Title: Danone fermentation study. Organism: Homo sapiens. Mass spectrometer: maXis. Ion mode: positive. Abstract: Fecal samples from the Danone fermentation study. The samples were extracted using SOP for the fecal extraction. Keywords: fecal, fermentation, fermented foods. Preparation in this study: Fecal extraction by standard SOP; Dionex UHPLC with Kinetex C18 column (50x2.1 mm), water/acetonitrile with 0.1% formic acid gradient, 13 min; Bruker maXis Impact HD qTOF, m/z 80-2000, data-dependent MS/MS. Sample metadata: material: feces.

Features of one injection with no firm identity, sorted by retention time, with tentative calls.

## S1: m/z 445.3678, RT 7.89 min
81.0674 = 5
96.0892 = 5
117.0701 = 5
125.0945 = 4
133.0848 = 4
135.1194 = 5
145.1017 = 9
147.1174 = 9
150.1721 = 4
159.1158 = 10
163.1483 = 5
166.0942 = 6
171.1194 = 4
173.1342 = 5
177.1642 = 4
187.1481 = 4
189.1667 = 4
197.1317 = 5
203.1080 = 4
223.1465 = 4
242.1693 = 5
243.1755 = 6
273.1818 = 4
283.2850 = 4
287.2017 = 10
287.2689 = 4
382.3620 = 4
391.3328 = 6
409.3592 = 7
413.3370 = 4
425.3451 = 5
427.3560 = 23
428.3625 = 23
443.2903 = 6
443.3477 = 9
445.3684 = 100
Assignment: Composition C29H49O3+; not identified further.

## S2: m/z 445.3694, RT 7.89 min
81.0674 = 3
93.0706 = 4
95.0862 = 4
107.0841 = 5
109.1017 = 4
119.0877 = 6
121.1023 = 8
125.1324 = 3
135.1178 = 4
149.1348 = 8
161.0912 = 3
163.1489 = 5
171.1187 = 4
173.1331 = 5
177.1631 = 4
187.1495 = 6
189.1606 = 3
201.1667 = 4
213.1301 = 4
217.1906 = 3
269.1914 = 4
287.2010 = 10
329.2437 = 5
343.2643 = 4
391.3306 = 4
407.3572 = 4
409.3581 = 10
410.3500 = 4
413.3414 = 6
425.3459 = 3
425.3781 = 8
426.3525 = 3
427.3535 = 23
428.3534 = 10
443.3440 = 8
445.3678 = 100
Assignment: Composition C29H49O3+; not identified further. This scan alone may not settle the call.

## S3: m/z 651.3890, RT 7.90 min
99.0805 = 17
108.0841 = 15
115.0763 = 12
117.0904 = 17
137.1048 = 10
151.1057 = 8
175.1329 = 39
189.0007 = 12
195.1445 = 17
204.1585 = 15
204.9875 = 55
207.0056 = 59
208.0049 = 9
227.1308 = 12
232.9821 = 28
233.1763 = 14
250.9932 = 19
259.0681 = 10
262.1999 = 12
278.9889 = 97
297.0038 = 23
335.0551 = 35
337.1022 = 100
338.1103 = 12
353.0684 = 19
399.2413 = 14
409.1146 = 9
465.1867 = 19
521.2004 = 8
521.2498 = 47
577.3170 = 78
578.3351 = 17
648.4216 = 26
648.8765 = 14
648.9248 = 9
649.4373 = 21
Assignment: Tentative composition C39H55O8+. This scan alone may not settle the call.

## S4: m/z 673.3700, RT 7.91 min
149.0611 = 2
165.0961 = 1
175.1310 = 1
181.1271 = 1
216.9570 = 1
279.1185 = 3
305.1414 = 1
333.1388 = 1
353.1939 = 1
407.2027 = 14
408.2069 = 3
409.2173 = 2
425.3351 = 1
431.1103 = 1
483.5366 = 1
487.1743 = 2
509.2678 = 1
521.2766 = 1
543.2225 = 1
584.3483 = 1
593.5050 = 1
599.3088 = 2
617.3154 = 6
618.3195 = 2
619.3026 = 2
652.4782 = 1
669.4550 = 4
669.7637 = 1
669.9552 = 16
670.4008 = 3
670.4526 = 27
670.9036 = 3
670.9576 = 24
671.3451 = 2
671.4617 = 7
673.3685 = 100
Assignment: Tentative composition C39H54NaO8+. This ion alone may not settle the call.

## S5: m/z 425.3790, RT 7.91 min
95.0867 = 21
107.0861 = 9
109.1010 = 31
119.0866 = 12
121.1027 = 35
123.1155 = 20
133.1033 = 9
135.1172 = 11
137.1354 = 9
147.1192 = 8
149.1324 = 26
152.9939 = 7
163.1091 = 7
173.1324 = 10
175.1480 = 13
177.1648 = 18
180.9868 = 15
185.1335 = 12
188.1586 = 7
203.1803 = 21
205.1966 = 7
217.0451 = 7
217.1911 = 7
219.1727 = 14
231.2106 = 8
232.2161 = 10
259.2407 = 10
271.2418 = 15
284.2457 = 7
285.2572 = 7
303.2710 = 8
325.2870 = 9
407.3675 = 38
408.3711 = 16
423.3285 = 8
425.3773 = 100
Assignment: Composition C30H49O+; not identified further.

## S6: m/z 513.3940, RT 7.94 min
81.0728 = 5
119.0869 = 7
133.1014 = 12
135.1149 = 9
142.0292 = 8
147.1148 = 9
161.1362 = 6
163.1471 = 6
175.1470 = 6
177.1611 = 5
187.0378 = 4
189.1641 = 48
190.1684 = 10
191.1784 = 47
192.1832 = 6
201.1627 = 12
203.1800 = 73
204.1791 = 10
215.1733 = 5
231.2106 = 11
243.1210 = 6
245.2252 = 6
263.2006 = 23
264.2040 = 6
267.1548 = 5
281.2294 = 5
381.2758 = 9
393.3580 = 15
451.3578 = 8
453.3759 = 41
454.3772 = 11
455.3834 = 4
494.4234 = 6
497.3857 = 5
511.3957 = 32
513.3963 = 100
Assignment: Composition C33H53O4+; not identified further. This scan alone may not settle the call. Confidence 0.97.
Peak assignments: 513.3963 precursor; 451.3578 C31H47O2+ loss of C2H6O2; 263.2006 C17H27O2+; 245.2252 C18H29+; 231.2106 C17H27+; 203.1800 C15H23+; 201.1627 C15H21+; 191.1784 C14H23+; 189.1641 C14H21+; 175.1470 C13H19+; 163.1471 C12H19+; 133.1014 C10H13+

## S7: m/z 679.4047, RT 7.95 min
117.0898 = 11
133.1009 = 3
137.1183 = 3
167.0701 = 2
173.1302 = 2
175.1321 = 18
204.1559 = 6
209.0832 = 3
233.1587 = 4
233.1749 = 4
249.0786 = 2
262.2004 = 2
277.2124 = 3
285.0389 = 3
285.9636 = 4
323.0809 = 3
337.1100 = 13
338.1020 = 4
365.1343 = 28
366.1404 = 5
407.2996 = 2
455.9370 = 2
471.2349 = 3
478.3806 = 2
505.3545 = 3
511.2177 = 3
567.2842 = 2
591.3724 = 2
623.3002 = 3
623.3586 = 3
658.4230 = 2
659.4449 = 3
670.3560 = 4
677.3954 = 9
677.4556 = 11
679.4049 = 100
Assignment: Tentative composition C37H59O11+. This scan alone may not settle the call.

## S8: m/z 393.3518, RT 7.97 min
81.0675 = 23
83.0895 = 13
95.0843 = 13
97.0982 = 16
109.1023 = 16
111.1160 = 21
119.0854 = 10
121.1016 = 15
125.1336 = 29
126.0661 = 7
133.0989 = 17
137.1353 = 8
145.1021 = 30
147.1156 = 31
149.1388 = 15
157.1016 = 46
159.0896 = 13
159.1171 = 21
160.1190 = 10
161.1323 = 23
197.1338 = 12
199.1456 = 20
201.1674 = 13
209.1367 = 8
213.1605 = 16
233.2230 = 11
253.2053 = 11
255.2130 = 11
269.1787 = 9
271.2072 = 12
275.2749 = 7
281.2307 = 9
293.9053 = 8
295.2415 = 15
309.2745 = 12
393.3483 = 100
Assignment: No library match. No confident formula. Low-mass fragments fit 161.1323 C12H17+, 159.1171 C12H15+, 157.1016 C12H13+, 149.1388 C5H17N4O+, 126.0661 C5H8N3O+, 121.1016 C9H13+, 119.0854 C9H11+, 111.1160 C8H15+.

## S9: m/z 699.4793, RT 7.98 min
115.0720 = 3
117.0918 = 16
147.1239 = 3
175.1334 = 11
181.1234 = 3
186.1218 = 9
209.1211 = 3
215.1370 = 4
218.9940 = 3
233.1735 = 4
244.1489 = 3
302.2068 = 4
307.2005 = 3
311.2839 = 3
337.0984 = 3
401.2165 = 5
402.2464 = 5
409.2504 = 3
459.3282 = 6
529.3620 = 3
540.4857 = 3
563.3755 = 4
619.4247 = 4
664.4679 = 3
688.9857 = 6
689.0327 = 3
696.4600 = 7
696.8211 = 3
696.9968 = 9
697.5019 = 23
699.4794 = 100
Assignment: Tentative composition C40H68NaO8+. This ion alone may not settle the call.

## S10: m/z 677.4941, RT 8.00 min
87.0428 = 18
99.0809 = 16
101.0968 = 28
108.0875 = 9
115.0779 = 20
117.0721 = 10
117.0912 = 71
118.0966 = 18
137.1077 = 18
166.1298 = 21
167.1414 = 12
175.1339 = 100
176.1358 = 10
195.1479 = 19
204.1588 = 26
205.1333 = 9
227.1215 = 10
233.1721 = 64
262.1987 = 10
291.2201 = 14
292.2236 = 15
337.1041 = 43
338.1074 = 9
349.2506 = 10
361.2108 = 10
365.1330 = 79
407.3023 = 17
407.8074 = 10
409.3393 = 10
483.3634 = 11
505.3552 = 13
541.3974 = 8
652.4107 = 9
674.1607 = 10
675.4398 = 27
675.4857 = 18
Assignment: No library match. No confident formula. Low-mass fragments fit 137.1077 C8H13N2+, 117.0912 C6H13O2+, 99.0809 C6H11O+.

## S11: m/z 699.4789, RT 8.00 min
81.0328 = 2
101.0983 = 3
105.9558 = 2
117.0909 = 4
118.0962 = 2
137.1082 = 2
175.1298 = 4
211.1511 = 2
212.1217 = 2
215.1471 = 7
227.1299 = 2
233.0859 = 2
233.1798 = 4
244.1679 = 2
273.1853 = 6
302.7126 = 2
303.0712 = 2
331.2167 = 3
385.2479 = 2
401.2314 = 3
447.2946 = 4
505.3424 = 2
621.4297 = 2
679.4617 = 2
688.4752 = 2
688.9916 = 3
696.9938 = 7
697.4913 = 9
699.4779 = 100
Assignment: Tentative composition C40H68NaO8+. This ion alone may not settle the call.

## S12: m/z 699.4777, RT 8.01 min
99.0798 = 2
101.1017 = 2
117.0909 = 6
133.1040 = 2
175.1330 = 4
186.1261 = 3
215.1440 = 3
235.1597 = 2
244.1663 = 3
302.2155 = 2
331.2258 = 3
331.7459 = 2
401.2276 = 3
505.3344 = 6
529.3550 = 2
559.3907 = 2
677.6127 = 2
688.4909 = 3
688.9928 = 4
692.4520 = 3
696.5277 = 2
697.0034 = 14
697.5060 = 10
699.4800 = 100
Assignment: Tentative composition C40H68NaO8+. This ion alone may not settle the call.

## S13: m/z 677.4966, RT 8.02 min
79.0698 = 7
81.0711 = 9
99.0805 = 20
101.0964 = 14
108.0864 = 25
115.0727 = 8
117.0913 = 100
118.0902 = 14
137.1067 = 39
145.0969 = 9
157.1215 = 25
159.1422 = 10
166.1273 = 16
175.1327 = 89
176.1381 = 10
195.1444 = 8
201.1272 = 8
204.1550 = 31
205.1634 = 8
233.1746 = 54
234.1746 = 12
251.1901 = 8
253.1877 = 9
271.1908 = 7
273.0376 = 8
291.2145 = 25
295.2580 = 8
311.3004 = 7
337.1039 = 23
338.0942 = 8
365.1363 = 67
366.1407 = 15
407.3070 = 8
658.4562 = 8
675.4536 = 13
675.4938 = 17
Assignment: Tentative composition C40H69O8+. This scan alone may not settle the call.

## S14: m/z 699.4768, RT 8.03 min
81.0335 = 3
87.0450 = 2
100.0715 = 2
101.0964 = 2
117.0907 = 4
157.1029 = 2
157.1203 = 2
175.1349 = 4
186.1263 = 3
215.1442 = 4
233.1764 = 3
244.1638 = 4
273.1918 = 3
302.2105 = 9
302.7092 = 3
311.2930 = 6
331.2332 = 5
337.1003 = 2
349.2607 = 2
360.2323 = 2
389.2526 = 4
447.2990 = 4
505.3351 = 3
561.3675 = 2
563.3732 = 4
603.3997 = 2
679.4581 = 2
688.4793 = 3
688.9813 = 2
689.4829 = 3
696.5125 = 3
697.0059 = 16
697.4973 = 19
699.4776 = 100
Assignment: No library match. No confident formula. Low-mass fragments fit 101.0964 C6H13O+, 81.0335 C5H5O+.

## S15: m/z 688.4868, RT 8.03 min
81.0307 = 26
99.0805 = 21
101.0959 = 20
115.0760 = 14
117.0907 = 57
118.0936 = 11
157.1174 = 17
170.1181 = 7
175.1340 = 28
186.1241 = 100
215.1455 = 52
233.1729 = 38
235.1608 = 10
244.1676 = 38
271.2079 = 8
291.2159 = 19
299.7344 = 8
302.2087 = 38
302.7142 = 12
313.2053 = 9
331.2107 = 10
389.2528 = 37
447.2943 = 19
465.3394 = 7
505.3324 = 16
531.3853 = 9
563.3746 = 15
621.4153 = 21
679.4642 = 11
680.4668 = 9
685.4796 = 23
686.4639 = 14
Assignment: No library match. No confident formula. Low-mass fragments fit 170.1181 C9H16NO2+, 115.0760 C6H11O2+, 101.0959 C6H13O+, 99.0805 C6H11O+.

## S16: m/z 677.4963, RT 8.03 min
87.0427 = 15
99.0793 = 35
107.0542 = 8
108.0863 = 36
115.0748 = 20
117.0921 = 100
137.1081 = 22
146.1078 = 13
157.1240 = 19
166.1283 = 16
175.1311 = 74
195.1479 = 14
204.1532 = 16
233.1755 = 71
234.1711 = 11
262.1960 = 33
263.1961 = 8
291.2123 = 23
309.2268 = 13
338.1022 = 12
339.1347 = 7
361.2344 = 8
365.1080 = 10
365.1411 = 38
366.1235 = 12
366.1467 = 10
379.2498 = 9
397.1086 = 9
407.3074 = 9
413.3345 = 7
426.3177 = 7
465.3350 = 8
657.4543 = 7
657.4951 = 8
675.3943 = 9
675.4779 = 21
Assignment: Tentative composition C40H69O8+. This scan alone may not settle the call.
